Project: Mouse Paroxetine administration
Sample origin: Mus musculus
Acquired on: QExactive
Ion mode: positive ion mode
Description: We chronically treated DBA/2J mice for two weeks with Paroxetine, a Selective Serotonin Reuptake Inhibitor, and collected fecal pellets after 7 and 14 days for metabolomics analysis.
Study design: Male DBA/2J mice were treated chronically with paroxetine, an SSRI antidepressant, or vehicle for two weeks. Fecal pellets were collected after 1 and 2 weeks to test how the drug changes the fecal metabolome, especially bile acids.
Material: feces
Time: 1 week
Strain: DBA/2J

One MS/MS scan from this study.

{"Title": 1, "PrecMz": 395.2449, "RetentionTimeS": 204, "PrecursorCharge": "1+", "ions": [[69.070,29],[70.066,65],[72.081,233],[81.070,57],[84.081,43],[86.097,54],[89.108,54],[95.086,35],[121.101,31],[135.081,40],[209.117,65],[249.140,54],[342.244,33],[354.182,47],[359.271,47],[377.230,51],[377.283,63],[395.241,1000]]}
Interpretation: Fragments with one fitting formula: 121.101 C9H13+, 95.086 C7H11+, 89.108 C4H13N2+, 86.097 C5H12N+, 84.081 C5H10N+, 81.070 C6H9+, 72.081 C4H10N+, 70.066 C4H8N+, 69.070 C5H9+. Commonly read as 86.097 (leucine or isoleucine immonium), 84.081 (lysine or pipecolate immonium), 70.066 (proline immonium), though other structures fit. Formula: undetermined. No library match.
